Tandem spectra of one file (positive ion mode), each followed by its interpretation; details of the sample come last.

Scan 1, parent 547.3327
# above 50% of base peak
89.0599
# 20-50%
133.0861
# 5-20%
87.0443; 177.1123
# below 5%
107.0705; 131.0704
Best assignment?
Main product ions: 177.1123 C8H17O4+, 133.0861 C6H13O3+, 89.0599 C4H9O2+, 87.0443 C4H7O2+. [M+H]+ of C24H50O13; best candidate, uncertain: dodecaethylene glycol, OCCOCCOCCOCCOCCOCCOCCOCCOCCOCCOCCOCCO. Estimated probability 0.60. tR 164 s.
Chance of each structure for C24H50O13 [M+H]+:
dodecaethylene glycol, OCCOCCOCCOCCOCCOCCOCCOCCOCCOCCOCCOCCO, p=0.60
none of these, p=0.40

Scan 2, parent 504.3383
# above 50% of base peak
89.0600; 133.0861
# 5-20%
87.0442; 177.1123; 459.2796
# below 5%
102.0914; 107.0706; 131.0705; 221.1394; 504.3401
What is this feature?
Losses from the precursor: C2H7N to 459.2796. Fragment formulas: 133.0861 C6H13O3+, 89.0600 C4H9O2+. [M+NH4]+ of C22H46O11; best candidate, uncertain: CCOCCOCCOCCOCCOCCOCCOCCOCCOCCOCCO. Estimated probability 0.64. tR 154 s.
Chance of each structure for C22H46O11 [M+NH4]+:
CCOCCOCCOCCOCCOCCOCCOCCOCCOCCOCCO, p=0.64
OCCOCCOCCOCCOCCCCOCCOCCOCCOCCOCCO, p=0.03
none of these, p=0.33

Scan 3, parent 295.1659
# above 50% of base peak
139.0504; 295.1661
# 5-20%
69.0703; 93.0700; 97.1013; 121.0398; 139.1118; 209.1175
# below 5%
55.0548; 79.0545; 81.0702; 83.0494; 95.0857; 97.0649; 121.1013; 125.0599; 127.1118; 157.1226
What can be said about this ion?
Low-mass fragments fit 139.0504 C6H7N2O2+, 93.0700 C7H9+, 69.0703 C5H9+. Tentative formulas, best first: C15H23N2O4+ (96% of fragment height). tR 165 s.

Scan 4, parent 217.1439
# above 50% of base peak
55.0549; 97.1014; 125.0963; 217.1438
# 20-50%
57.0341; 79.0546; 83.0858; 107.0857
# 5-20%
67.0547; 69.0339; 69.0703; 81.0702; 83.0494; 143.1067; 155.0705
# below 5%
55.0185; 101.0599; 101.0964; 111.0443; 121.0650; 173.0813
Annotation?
Tentatively the lipid MG 8:0;O (C11H22O5, [M+H-H2O]+). Estimated probability 0.78. tR 151 s.

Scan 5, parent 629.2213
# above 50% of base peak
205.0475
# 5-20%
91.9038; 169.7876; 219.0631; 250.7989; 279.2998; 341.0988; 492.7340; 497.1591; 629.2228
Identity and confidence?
Best ion formula, uncertain: C30H38NaO13+. This scan alone may not settle the call. Estimated probability 0.81. tR 163 s.

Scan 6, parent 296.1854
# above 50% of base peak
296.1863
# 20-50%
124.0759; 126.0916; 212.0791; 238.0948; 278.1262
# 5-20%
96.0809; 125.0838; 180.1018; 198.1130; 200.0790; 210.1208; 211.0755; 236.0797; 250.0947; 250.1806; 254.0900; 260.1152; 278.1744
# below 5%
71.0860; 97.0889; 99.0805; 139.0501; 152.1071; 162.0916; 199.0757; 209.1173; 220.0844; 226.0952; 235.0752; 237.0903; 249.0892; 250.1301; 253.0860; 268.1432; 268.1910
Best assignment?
Losses from the precursor: H2O to 278.1744, CO to 268.1910, CH2O2 to 250.1806. Fragments: 250.1806 C15H24NO2+, 126.0916 C7H12NO+, 124.0759 C7H10NO+, 96.0809 C6H10N+. Best ion formula, uncertain: C16H26NO4+. tR 160 s.

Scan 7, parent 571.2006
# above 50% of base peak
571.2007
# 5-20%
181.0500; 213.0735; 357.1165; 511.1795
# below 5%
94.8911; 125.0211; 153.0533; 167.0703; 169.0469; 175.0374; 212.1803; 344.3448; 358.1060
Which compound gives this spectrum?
Losses from the precursor: C2H4O2 to 511.1795. Fragments: 357.1165 C14H22NaO9+, 213.0735 C8H14NaO5+, 181.0500 C9H9O4+. C24H36NaO14+; most likely C24H36O14 as [M+Na]+. No structure assigned. Estimated probability 0.79. tR 149 s.

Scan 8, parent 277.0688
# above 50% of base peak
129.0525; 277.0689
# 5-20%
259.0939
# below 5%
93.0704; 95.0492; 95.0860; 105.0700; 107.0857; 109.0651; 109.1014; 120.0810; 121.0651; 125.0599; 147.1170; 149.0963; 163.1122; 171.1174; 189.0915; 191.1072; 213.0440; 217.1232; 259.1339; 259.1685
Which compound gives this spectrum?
[M+Na]+ of C12H14O6; best candidate, uncertain: 2-[2-(2-hydroxyethoxy)ethoxycarbonyl]benzoic acid, O=C(O)c1ccccc1C(=O)OCCOCCO. Estimated probability 0.52. tR 150 s.
Chance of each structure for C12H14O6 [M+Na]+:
2-[2-(2-hydroxyethoxy)ethoxycarbonyl]benzoic acid, O=C(O)c1ccccc1C(=O)OCCOCCO, p=0.52
none of these, p=0.48

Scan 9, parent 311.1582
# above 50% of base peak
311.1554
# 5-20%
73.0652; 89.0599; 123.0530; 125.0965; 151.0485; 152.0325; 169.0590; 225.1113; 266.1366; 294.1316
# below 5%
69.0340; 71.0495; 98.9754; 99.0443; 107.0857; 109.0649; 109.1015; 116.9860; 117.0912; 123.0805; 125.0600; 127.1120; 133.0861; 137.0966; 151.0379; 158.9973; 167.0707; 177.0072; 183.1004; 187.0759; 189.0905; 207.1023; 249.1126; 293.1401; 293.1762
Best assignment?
Losses from the precursor: NH3 to 294.1316, CH3NO to 266.1366. Low-mass fragments fit 125.0965 C8H13O+, 89.0599 C4H9O2+, 73.0652 C4H9O+. Possible markers: 89.0599 (polyethylene glycol unit). Tentative formulas, best first: C13H24N2NaO5+ (79% of fragment height). tR 154 s.

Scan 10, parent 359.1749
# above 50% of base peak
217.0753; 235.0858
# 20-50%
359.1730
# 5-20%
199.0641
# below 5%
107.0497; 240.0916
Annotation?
Reads as metal adduct ion. Estimated probability 0.77. tR 153 s.

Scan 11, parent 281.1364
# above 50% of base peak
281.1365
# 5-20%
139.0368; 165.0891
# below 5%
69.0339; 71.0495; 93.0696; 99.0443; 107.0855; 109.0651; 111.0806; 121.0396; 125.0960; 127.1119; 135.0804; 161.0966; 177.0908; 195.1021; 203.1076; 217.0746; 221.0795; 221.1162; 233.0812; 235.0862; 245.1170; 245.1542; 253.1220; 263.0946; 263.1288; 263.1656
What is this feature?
Fragment formulas: 165.0891 C8H14NaO2+, 139.0368 C5H8NaO3+, 99.0443 C5H7O2+. C13H22NaO5+; most likely C13H22O5 as [M+Na]+. No structure assigned. Estimated probability 0.72. tR 154 s.

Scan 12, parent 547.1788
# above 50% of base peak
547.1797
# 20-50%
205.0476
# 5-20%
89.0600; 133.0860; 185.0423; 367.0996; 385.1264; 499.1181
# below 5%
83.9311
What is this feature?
Losses from the precursor: C6H10O5 to 385.1264. C25H32NaO12+; most likely C25H32O12 as [M+Na]+. No structure assigned. Estimated probability 0.88. tR 166 s.
Chance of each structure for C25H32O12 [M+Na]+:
COc1cc(C2Oc3cc(CCCO)cc(OC4OC(CO)C(O)C(O)C4O)c3OC2CO)ccc1O, p=0.08
COc1cc(C2Oc3cc(CCCO)cc(O)c3OC2CO)ccc1OC1OC(CO)C(O)C(O)C1O, p=0.07
none of these, p=0.85

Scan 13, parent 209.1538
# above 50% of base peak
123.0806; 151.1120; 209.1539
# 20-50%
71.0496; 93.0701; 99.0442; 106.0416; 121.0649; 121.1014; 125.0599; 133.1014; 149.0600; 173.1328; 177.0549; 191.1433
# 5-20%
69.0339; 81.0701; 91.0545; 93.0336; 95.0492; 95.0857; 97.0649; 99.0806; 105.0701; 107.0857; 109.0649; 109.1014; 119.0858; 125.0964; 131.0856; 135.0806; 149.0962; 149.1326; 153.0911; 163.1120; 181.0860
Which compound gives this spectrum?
Losses from the precursor: H2O to 191.1433, 2 H2O to 173.1328, C4H8 to 153.0911, C2H4O2 to 149.1326. Assigned ions: 151.1120 C10H15O+, 123.0806 C8H11O+, 71.0496 C4H7O+. C13H21O2+; most likely C13H20O2 as [M+H]+. No structure assigned. Estimated probability 0.77. tR 158 s.
Chance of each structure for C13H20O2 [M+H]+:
CC(=O)C=CC12OC1(C)CCCC2(C)C, p=0.15
3,5,5-trimethyl-4-(3-oxobutyl)cyclohex-2-en-1-one, CC(=O)CCC1C(C)=CC(=O)CC1(C)C, p=0.09
none of these, p=0.76

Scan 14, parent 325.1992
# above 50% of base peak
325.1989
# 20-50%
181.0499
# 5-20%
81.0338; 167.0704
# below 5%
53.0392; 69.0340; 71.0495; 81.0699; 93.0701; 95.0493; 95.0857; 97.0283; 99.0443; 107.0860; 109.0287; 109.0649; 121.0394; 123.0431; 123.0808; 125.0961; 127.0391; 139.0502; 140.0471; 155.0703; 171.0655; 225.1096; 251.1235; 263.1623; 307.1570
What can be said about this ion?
Best ion formula, uncertain: C16H30NaO5+. This scan alone may not settle the call. tR 166 s.

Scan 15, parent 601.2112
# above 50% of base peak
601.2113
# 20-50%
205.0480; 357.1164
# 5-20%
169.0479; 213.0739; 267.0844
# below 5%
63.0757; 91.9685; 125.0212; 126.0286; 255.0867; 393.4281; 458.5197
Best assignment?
Assigned ions: 357.1164 C14H22NaO9+, 267.0844 C11H16NaO6+, 213.0739 C8H14NaO5+, 205.0480 C9H10NaO4+, 169.0479 C6H10NaO4+, 125.0212 C4H6NaO3+. Best ion formula, uncertain: C25H38NaO15+. Estimated probability 0.66. tR 148 s.

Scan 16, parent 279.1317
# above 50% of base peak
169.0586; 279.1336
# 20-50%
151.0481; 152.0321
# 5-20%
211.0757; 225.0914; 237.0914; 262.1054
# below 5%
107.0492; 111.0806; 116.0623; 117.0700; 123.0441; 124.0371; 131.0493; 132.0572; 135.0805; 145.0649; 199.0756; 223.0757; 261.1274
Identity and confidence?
Losses from the precursor: NH3 to 262.1054. Tentative formulas, best first: C12H20N2NaO4+ (71% of fragment height). tR 157 s.

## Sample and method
Species: Homo sapiens
Instrument: Q Exactive
Preparation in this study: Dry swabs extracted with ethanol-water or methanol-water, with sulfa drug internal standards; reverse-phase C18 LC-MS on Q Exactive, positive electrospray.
Sample metadata: extract: ethanol-water (1:1); treatment: bacteriophage therapy with antibiotics; method: C18 reverse phase, positive ESI, Q Exactive; material: skin swab; clinical group: Staphylococcus aureus device infection; time: day 3
Study: Bacteriophage
Keywords: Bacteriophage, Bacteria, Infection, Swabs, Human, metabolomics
